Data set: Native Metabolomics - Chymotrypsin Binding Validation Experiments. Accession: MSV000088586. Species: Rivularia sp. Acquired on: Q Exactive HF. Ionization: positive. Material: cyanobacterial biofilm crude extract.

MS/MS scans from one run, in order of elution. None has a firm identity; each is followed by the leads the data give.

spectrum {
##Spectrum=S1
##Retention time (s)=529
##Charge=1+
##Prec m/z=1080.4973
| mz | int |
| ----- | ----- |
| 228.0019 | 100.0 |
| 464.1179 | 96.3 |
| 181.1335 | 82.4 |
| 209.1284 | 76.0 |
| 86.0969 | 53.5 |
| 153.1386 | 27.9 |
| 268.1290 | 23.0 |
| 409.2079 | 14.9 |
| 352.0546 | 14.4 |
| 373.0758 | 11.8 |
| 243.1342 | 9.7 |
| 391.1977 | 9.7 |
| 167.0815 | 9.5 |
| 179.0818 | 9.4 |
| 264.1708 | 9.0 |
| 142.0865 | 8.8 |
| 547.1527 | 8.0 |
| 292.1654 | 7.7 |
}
By mass alone: 167.0815 C8H11N2O2+, 153.1386 C9H17N2+, 142.0865 C7H12NO2+, 86.0969 C5H12N+.

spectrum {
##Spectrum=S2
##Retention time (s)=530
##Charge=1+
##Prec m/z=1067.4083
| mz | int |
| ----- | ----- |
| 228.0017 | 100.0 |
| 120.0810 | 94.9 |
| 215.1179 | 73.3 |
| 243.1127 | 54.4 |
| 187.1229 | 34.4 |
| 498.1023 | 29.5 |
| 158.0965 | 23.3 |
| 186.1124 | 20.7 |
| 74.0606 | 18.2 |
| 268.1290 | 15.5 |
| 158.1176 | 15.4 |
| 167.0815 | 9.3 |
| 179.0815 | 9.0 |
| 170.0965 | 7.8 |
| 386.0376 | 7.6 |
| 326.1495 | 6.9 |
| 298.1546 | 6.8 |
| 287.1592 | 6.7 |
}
By mass alone: 170.0965 C12H12N+, 167.0815 C8H11N2O2+, 158.1176 C8H16NO2+, 158.0965 C11H12N+, 120.0810 C8H10N+, 74.0606 C3H8NO+.

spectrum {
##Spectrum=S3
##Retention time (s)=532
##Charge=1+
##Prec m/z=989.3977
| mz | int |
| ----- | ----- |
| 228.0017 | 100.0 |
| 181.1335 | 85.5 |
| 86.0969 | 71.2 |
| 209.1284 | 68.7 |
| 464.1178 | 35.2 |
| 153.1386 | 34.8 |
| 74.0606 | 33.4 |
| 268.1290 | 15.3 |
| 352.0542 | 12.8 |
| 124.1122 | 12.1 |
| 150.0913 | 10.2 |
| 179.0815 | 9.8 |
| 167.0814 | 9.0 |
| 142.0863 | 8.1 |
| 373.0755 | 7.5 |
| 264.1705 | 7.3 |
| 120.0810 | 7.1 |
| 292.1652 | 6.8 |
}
By mass alone: 153.1386 C9H17N2+, 150.0913 C9H12NO+, 142.0863 C7H12NO2+, 124.1122 C8H14N+, 120.0810 C8H10N+, 86.0969 C5H12N+, 74.0606 C3H8NO+.

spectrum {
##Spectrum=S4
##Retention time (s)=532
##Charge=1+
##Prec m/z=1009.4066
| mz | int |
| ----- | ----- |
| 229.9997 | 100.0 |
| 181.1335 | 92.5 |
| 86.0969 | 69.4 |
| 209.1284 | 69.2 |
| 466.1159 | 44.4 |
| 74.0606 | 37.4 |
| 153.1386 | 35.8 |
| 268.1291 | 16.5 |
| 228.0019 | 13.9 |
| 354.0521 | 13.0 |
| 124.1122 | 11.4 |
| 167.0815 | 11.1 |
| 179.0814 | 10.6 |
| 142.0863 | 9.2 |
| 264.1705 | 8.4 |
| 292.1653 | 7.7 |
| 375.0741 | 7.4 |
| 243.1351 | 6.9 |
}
By mass alone: 167.0815 C8H11N2O2+, 153.1386 C9H17N2+, 142.0863 C7H12NO2+, 124.1122 C8H14N+, 86.0969 C5H12N+, 74.0606 C3H8NO+.

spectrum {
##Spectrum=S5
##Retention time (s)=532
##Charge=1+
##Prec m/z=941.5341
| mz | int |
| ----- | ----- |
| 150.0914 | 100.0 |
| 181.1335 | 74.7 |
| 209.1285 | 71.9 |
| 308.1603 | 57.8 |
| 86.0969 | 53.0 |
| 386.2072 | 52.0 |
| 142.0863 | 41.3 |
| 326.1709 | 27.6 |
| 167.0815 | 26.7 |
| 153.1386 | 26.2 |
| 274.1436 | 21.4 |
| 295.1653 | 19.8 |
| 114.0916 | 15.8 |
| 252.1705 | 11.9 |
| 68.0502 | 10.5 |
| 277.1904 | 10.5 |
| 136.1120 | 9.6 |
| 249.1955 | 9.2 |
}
Tentative composition C47H73N8O12+. Class: Peptidomimetics.
Annotated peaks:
- 68.0502 C4H6N+
- 86.0969 C5H12N+
- 114.0916 C6H12NO+
- 136.1120 C9H14N+
- 142.0863 C7H12NO2+
- 150.0914 C9H12NO+
- 153.1386 C9H17N2+
- 167.0815 C8H11N2O2+
- 181.1335 C10H17N2O+
- 209.1285 C11H17N2O2+
- 252.1705 C13H22N3O2+
- 274.1436 C16H20NO3+
- 277.1904 C14H23N5O+•
- 295.1653 C15H23N2O4+
- 326.1709 C13H22N6O4+•
- 386.2072 C19H26N6O3+•

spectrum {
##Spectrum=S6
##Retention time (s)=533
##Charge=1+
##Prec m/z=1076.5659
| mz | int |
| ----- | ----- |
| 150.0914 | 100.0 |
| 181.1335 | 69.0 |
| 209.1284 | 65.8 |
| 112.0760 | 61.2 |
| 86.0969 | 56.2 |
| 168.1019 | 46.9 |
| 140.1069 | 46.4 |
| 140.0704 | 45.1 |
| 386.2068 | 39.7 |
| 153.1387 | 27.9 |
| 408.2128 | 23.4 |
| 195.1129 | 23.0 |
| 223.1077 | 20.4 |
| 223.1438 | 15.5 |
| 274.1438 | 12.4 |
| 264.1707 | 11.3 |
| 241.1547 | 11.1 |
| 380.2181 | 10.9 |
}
By mass alone: 153.1387 C9H17N2+, 150.0914 C9H12NO+, 140.1069 C8H14NO+, 112.0760 C6H10NO+, 86.0969 C5H12N+.

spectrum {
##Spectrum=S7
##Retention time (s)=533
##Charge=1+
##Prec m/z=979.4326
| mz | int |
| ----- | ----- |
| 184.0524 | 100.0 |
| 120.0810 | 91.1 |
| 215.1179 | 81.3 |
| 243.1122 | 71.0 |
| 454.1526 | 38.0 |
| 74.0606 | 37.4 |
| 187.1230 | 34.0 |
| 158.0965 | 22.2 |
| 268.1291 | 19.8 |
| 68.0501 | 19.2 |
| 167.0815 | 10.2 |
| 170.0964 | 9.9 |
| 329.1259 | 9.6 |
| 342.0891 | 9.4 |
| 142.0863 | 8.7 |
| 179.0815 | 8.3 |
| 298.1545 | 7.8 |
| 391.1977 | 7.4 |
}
By mass alone: 170.0964 C12H12N+, 167.0815 C8H11N2O2+, 158.0965 C11H12N+, 142.0863 C7H12NO2+, 120.0810 C8H10N+, 74.0606 C3H8NO+, 68.0501 C4H6N+.

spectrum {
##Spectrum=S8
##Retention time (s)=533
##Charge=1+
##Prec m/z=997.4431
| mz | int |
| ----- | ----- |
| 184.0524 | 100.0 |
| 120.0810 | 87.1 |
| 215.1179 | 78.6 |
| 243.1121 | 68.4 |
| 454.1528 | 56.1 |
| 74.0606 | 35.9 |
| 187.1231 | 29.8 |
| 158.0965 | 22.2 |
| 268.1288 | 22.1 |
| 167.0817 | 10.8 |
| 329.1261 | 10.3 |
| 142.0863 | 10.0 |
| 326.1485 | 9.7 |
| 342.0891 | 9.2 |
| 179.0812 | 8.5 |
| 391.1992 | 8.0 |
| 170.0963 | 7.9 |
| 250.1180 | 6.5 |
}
By mass alone: 167.0817 C8H11N2O2+, 158.0965 C11H12N+, 142.0863 C7H12NO2+, 120.0810 C8H10N+, 74.0606 C3H8NO+.
